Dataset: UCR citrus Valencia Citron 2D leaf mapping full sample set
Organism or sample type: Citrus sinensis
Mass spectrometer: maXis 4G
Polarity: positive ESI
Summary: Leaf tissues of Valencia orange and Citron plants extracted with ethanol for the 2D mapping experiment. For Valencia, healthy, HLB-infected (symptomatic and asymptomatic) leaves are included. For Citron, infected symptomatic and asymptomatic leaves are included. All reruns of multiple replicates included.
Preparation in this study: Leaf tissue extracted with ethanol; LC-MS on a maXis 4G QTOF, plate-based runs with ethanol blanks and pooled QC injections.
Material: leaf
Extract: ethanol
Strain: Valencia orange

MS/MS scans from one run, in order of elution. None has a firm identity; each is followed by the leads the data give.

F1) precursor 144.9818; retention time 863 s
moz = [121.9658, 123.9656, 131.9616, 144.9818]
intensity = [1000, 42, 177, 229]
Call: Likely inorganic or metal-containing ion.

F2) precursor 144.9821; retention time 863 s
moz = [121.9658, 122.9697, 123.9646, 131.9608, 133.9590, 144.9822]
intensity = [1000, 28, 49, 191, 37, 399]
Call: Likely inorganic or metal-containing ion.

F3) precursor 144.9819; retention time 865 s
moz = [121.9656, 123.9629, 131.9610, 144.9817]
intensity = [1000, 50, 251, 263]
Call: Likely inorganic or metal-containing ion.

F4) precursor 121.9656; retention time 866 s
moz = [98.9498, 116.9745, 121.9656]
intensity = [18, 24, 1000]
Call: Likely inorganic or metal-containing ion. This scan alone may not settle the call.

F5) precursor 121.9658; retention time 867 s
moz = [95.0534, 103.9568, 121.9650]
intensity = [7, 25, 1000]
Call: Likely inorganic or metal-containing ion. This scan alone may not settle the call.

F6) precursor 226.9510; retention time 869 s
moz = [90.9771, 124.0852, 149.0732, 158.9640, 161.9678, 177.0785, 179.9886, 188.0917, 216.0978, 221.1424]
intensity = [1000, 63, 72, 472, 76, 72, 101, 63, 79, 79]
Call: Reads as salt cluster ion (C3HO4F3Na3+).

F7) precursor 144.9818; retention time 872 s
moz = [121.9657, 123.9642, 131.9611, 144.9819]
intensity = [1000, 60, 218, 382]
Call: Likely inorganic or metal-containing ion.

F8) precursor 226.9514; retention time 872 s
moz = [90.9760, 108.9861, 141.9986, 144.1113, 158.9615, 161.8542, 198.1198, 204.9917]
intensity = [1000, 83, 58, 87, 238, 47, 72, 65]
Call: Likely inorganic or metal-containing ion.

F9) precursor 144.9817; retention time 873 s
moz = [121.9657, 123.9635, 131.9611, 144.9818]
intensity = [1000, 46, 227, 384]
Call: Likely inorganic or metal-containing ion.

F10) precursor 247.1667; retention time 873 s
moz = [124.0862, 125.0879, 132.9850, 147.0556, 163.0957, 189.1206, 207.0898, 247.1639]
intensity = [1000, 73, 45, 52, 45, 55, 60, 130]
label = ["C6H10N3+", "", "", "", "", "", "", "precursor"]
Call: Tentative composition C12H19N6+. This scan alone may not settle the call.

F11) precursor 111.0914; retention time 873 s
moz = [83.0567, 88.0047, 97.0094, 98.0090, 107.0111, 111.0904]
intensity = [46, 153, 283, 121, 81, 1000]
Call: The ion is C6H11N2+.

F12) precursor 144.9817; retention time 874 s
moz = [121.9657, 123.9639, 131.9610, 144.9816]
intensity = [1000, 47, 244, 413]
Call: Likely inorganic or metal-containing ion.

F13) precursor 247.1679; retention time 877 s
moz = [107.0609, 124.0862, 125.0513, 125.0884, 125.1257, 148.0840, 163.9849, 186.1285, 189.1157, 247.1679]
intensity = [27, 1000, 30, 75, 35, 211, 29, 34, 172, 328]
label = ["", "C6H10N3+", "", "", "", "", "", "", "", "precursor"]
Call: The ion is C12H19N6+. This scan alone may not settle the call.

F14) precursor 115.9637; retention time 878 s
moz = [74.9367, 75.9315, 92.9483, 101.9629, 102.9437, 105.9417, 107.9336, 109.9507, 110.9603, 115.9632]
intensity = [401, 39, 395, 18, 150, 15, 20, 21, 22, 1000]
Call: Likely inorganic or metal-containing ion.

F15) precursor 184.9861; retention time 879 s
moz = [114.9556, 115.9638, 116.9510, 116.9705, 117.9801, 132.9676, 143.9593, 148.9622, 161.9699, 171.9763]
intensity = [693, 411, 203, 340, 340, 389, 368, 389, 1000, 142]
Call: Likely inorganic or metal-containing ion.

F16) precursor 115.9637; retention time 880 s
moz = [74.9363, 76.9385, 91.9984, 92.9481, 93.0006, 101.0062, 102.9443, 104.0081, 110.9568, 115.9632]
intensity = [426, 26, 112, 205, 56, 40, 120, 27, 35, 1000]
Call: Likely inorganic or metal-containing ion. This scan alone may not settle the call.

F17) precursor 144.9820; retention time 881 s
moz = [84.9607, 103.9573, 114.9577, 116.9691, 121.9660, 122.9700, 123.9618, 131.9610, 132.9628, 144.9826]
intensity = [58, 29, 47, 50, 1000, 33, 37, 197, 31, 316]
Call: Likely inorganic or metal-containing ion.

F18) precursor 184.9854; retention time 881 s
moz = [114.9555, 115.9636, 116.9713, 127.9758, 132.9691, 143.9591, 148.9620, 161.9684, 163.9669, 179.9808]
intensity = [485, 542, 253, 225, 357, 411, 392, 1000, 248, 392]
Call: Likely inorganic or metal-containing ion.

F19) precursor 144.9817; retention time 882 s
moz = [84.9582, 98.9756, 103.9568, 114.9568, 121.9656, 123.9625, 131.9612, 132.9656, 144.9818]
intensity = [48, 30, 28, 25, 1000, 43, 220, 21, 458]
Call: Likely inorganic or metal-containing ion.

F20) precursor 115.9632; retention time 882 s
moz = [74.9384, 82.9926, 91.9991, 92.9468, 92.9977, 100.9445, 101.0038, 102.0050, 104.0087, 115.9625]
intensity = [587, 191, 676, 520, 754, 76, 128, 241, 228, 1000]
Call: Likely inorganic or metal-containing ion. This scan alone may not settle the call.

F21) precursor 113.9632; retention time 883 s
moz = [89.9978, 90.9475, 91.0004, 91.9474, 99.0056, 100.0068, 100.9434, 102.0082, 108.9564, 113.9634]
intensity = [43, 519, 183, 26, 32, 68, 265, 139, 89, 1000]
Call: Likely inorganic or metal-containing ion.

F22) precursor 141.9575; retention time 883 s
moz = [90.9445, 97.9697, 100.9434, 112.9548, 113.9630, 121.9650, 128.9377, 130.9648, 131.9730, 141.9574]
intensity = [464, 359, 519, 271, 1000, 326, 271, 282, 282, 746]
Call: Likely inorganic or metal-containing ion. This scan alone may not settle the call.

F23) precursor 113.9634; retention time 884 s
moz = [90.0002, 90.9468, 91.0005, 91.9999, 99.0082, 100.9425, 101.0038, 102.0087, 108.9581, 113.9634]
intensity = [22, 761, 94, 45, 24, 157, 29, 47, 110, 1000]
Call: Likely inorganic or metal-containing ion.

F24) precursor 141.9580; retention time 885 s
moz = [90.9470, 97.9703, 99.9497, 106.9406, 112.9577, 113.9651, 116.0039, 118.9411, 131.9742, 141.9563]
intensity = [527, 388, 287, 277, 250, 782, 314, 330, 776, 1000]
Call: Likely inorganic or metal-containing ion.

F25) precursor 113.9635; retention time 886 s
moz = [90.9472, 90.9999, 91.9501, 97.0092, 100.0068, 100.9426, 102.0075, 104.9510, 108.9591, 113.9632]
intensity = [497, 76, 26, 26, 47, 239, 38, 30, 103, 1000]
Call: Likely inorganic or metal-containing ion.

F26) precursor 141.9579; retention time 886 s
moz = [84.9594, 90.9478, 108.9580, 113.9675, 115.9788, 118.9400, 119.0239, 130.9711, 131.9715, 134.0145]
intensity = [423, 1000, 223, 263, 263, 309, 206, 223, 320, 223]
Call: Likely inorganic or metal-containing ion. This scan alone may not settle the call.

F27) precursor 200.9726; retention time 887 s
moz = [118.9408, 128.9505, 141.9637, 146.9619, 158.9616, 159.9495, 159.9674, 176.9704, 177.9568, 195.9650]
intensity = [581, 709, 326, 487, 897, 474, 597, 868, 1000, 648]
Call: Likely inorganic or metal-containing ion.

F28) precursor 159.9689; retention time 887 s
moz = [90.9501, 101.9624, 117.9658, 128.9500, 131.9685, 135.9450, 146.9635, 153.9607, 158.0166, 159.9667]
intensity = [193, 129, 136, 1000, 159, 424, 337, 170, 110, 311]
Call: Likely inorganic or metal-containing ion. This scan alone may not settle the call.

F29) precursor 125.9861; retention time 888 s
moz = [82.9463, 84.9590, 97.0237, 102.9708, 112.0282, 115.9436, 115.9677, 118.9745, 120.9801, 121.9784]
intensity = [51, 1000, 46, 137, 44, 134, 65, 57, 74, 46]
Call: Likely inorganic or metal-containing ion.

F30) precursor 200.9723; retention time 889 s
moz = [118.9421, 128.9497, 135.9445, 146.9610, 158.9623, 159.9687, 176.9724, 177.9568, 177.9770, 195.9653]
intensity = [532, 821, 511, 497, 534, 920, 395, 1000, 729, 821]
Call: Likely inorganic or metal-containing ion.
